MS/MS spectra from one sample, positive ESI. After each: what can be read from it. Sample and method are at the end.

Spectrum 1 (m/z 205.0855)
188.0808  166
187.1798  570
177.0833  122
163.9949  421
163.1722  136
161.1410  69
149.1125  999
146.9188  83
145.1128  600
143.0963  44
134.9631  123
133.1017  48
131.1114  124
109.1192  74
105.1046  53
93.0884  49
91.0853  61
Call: Tentative composition C12H13O3+. A better scan would help confirm this. Much of the strong signal is not assigned to this ion. tR 83.9 min.

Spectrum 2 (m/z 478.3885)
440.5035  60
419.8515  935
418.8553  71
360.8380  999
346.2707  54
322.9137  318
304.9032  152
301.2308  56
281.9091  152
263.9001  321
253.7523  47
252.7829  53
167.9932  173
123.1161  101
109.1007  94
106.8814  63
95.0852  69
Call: Tentative composition C29H52NO4+. A better scan would help confirm this. Much of the strong signal is not assigned to this ion. tR 84.0 min.

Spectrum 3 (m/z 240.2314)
240.2314  999 precursor
223.1800  5
181.1693  123
164.1428  12
141.1269  13 C9H17O+ loss of C6H13N
123.1167  7 C9H15+ loss of C6H15NO
100.1119  113 C6H14N+ loss of C9H16O
100.0758  6 C5H10NO+ loss of C10H20
Call: Tentative composition C15H30NO+. tR 84.2 min.

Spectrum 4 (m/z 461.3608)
461.3598  174 precursor
447.1517  39
409.3233  41
404.4453  41
389.8410  40
269.1346  67
255.1190  135
186.9484  38
174.1095  42
149.0229  999 C8H5O3+
137.0566  47
135.1157  43 C10H15+
123.1174  57 C9H15+
123.0799  57 C8H11O+
123.0413  52
Call: Tentatively 1-O-decyl 2-O-(9-methyldecyl) benzene-1,2-dicarboxylate, CCCCCCCCCCOC(=O)c1ccccc1C(=O)OCCCCCCCCC(C)C or a related isomer (C29H48O4, [M+H]+). Likely class: Benzene and substituted derivatives. A better scan would help confirm this. tR 84.4 min.
Ranked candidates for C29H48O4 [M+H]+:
1-O-decyl 2-O-undecyl benzene-1,2-dicarboxylate, CCCCCCCCCCCOC(=O)c1ccccc1C(=O)OCCCCCCCCCC, p=0.22
CCCCCCCCCCCCCCOC(=O)c1ccccc1C(=O)OC(C(C)C)C(C)C, p=0.04
2-O-heptan-2-yl 1-O-tetradecyl benzene-1,2-dicarboxylate, CCCCCCCCCCCCCCOC(=O)c1ccccc1C(=O)OC(C)CCCCC, p=0.03
1-O-decyl 2-O-(9-methyldecyl) benzene-1,2-dicarboxylate, CCCCCCCCCCOC(=O)c1ccccc1C(=O)OCCCCCCCCC(C)C, p=0.03
none of these, p=0.68

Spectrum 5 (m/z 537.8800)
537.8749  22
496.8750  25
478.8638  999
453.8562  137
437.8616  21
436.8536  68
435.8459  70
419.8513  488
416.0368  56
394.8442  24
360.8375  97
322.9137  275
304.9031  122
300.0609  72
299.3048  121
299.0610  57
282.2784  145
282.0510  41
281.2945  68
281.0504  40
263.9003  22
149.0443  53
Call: Likely inorganic or metal-containing ion. tR 84.5 min.

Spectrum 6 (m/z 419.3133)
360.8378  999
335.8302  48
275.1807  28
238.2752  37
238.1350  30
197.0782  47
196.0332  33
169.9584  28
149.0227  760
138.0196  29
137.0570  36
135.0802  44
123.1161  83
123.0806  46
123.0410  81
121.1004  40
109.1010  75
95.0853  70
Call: Ion C26H43O4+, likely [M+H]+ of C26H42O4; structure open. tR 84.7 min.

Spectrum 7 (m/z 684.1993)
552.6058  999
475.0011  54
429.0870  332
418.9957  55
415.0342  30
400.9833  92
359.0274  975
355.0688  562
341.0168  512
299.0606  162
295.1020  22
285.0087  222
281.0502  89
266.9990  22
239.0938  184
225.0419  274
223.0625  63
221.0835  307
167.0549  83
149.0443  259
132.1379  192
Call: Likely siloxane background ion. tR 84.7 min.

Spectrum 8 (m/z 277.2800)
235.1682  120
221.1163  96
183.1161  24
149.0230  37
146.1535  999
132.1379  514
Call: No annotation. tR 84.8 min.

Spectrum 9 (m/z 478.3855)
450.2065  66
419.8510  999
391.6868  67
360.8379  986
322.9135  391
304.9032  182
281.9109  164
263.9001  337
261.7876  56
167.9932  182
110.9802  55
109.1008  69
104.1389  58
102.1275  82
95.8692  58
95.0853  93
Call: Tentative composition C29H52NO4+. A better scan would help confirm this. Much of the strong signal is not assigned to this ion. tR 85.0 min.

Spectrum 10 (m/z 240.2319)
240.2313  999 precursor
223.1798  6
181.1693  139
180.1741  5
164.1428  15
141.1269  18 C9H17O+ loss of C6H13N
123.1165  9 C9H15+ loss of C6H15NO
100.1119  165 C6H14N+ loss of C9H16O
100.0758  8 C5H10NO+ loss of C10H20
98.0962  6
Call: Tentative composition C15H30NO+. tR 85.3 min.

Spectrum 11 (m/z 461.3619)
461.3578  235 precursor
420.7115  38
380.7164  42
371.3266  42
329.1554  74
255.1195  196
197.1570  37
197.0799  53 C10H13O4+
195.0968  60
181.0835  71
170.8151  33
149.0228  999 C8H5O3+
123.1168  81 C9H15+
121.9085  38
109.1009  53 C8H13+
107.0468  34
Call: Tentatively 1-O-decyl 2-O-(9-methyldecyl) benzene-1,2-dicarboxylate, CCCCCCCCCCOC(=O)c1ccccc1C(=O)OCCCCCCCCC(C)C or a related isomer (C29H48O4, [M+H]+). A better scan would help confirm this. tR 85.4 min.
Ranked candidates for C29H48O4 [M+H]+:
1-O-decyl 2-O-undecyl benzene-1,2-dicarboxylate, CCCCCCCCCCCOC(=O)c1ccccc1C(=O)OCCCCCCCCCC, p=0.22
CCCCCCCCCCCCCCOC(=O)c1ccccc1C(=O)OC(C(C)C)C(C)C, p=0.04
2-O-heptan-2-yl 1-O-tetradecyl benzene-1,2-dicarboxylate, CCCCCCCCCCCCCCOC(=O)c1ccccc1C(=O)OC(C)CCCCC, p=0.03
1-O-decyl 2-O-(9-methyldecyl) benzene-1,2-dicarboxylate, CCCCCCCCCCOC(=O)c1ccccc1C(=O)OCCCCCCCCC(C)C, p=0.03
none of these, p=0.68

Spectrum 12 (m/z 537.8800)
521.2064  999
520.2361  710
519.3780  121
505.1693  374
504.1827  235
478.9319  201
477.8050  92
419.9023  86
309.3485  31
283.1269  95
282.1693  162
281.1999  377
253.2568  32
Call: Likely inorganic or metal-containing ion. A better scan would help confirm this. tR 85.6 min.

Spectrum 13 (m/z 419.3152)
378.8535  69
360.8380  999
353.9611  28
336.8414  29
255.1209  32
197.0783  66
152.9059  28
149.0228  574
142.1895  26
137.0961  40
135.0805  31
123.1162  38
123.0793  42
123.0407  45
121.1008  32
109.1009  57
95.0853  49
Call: Ion C26H43O4+, likely [M+H]+ of C26H42O4; structure open. Much of the strong signal is not assigned to this ion. tR 85.7 min.

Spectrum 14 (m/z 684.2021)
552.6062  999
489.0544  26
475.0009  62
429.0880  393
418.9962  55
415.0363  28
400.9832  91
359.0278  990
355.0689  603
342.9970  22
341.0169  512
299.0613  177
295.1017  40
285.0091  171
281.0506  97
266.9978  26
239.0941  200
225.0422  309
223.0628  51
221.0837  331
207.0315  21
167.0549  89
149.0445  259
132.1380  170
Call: Likely siloxane background ion. tR 85.7 min.

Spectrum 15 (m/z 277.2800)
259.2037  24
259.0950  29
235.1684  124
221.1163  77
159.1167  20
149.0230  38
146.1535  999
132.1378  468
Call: Not annotated. tR 85.9 min.

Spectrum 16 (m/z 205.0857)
188.0248  53
187.0810  347
177.1628  88
173.1307  95
164.1123  121
163.1591  84
162.1363  33
149.0233  999 C8H5O3+ loss of C4H8
147.1226  31
119.1460  33
109.1193  65
95.1238  110
Call: Ion C12H13O3+, likely [M+H]+ of C12H12O3; structure open. tR 86.1 min.

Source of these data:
Organism: Homo sapiens
Acquired on: LTQ Orbitrap Velos
Study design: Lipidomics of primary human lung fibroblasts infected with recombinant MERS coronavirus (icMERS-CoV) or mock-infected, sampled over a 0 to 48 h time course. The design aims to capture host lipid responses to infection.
Treatment: icMERS-CoV infection
Method: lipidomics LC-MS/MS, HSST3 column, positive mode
Material: primary lung fibroblasts
Time: 36 h
Data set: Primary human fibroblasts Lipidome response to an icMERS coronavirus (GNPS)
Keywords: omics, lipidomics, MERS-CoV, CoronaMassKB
